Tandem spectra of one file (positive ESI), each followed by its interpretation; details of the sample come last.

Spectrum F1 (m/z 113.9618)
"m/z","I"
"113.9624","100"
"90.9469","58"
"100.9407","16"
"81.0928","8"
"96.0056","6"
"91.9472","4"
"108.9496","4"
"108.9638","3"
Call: Reads as inorganic or metal-containing ion. This scan alone may not settle the call. Estimated probability 0.56. Retention time: 730 s.

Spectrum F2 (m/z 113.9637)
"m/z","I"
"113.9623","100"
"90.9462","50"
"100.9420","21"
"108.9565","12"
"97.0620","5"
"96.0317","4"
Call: Probably not a sample metabolite as such: iron adduct ion, FeC2H4NO+. Estimated probability 0.96. Retention time: 734 s.

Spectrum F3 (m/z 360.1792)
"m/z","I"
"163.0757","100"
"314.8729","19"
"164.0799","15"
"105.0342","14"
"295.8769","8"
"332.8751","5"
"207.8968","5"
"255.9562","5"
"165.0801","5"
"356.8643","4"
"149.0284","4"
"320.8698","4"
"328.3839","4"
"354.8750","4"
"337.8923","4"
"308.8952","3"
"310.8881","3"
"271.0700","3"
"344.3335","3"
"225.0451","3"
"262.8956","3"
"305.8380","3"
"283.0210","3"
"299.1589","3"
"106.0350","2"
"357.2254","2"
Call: Best ion formula, uncertain: C20H26NO5+. This scan alone may not settle the call. Estimated probability 0.90. Retention time: 696 s.
Peaks:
163.0757 C10H11O2+
105.0342 C7H5O+

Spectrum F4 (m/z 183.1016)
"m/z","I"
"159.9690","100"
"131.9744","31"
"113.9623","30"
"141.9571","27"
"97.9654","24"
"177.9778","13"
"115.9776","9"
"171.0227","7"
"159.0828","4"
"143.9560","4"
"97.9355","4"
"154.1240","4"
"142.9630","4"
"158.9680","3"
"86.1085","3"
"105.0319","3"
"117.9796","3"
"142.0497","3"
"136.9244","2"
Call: Reads as inorganic or metal-containing ion. Estimated probability 0.80. Retention time: 694 s.

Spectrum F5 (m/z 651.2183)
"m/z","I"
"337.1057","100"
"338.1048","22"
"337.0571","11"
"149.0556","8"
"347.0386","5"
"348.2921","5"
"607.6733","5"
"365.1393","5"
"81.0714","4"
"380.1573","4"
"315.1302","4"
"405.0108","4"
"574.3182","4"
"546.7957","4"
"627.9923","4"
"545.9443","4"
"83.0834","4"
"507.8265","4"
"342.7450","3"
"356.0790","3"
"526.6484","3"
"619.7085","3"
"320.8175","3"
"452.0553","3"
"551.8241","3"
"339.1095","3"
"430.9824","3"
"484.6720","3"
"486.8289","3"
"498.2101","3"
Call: The ion is C36H36NaO10+. This scan alone may not settle the call. Estimated probability 0.95. Retention time: 690 s.

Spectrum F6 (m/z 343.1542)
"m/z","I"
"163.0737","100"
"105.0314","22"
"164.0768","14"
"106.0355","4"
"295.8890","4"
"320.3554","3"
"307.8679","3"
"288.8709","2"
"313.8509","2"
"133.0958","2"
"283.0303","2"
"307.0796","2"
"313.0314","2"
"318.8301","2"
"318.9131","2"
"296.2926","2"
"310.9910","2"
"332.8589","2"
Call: The ion is C20H23O5+. This scan alone may not settle the call. Retention time: 684 s.

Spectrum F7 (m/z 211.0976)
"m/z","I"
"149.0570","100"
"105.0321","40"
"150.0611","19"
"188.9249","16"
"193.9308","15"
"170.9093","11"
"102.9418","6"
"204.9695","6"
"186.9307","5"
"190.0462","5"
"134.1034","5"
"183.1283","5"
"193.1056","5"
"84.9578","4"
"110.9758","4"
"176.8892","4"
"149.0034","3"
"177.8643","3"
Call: Best ion formula, uncertain: C11H15O4+. This scan alone may not settle the call. Much of the strong signal is not assigned to this ion. Retention time: 684 s.

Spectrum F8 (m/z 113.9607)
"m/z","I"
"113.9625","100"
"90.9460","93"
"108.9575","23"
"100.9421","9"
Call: Reads as inorganic or metal-containing ion. This scan alone may not settle the call. Estimated probability 0.68. Retention time: 731 s.

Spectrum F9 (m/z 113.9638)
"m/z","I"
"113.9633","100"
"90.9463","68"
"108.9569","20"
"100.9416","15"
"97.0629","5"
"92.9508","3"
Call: Probably not a sample metabolite as such: iron adduct ion, FeC2H4NO+. Estimated probability 0.96. Retention time: 736 s.

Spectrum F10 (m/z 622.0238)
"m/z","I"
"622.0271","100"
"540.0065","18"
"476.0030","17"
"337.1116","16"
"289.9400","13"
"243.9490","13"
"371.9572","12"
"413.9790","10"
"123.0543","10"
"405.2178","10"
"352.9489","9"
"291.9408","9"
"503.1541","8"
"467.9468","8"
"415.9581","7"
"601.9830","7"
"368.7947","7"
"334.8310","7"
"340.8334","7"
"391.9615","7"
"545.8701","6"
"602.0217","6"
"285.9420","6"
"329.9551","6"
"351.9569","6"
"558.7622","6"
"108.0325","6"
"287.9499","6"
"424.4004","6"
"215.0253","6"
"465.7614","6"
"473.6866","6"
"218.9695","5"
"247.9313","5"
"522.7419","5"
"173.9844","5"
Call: Reads as inorganic or metal-containing ion. Estimated probability 0.65. Retention time: 704 s.

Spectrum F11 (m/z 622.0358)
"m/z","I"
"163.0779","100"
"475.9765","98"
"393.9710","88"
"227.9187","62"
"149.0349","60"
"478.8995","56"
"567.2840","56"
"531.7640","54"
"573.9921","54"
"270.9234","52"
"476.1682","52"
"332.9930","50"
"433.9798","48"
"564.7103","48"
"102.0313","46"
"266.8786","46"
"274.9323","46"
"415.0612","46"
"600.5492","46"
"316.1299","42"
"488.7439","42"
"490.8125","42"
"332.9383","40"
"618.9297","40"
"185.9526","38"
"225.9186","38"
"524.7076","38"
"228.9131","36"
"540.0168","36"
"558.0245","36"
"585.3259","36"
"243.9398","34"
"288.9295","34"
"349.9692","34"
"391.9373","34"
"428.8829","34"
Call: Reads as inorganic or metal-containing ion. Estimated probability 0.65. Retention time: 700 s.

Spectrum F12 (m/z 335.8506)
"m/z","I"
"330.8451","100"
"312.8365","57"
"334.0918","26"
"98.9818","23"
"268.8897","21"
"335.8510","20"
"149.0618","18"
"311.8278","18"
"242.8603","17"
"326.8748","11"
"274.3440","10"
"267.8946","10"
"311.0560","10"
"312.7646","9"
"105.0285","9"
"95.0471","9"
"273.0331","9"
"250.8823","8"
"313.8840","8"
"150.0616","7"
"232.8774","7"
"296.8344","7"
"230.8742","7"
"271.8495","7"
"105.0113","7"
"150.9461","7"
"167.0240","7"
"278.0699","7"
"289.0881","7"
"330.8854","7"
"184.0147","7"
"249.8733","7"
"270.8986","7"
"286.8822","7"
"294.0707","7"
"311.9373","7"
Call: Reads as inorganic or metal-containing ion. Estimated probability 0.65. Retention time: 680 s.

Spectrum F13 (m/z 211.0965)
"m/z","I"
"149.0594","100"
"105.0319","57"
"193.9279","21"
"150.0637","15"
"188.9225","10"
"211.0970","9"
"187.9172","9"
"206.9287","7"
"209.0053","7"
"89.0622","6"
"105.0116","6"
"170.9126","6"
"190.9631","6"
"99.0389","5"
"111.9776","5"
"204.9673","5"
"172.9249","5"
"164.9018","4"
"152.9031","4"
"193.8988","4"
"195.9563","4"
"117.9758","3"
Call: Likely 2-(2-Hydroxyethoxy)ethyl benzoate, O=C(OCCOCCO)c1ccccc1 (C11H14O4, [M+H]+). This scan alone may not settle the call. Estimated probability 0.72. Retention time: 682 s.
Candidates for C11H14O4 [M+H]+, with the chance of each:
2-(2-Hydroxyethoxy)ethyl benzoate, O=C(OCCOCCO)c1ccccc1: 0.72
something else: 0.28
Peaks:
211.0970 C11H15O4+ (precursor)
149.0594 C9H9O2+ (*CCOC(=O)c1ccccc1)

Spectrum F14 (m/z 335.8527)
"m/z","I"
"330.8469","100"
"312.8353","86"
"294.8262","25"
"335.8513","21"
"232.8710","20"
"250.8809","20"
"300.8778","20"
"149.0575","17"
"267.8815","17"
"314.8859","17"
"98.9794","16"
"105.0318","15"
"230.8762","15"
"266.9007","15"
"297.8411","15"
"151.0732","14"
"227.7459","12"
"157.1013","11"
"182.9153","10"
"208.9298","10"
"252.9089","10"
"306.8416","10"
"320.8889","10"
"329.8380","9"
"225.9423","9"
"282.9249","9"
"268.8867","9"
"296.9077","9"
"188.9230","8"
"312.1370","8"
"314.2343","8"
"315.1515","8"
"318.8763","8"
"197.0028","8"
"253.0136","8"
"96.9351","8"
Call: Reads as inorganic or metal-containing ion. Estimated probability 0.65. Retention time: 681 s.

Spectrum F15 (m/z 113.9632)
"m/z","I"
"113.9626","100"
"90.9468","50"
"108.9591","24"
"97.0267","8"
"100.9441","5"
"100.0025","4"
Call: Probably not a sample metabolite as such: iron adduct ion, FeC2H4NO+. This scan alone may not settle the call. Estimated probability 0.94. Retention time: 726 s.

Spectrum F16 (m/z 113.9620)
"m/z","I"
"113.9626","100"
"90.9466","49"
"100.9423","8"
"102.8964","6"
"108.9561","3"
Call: Reads as inorganic or metal-containing ion. This scan alone may not settle the call. Estimated probability 0.72. Retention time: 734 s.

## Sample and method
Organism or sample type: Homo sapiens
MS platform: maXis
Study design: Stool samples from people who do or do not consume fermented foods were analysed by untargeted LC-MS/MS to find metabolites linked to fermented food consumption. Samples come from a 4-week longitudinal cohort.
Sample metadata: material: feces
Dataset: Danone fermentation study
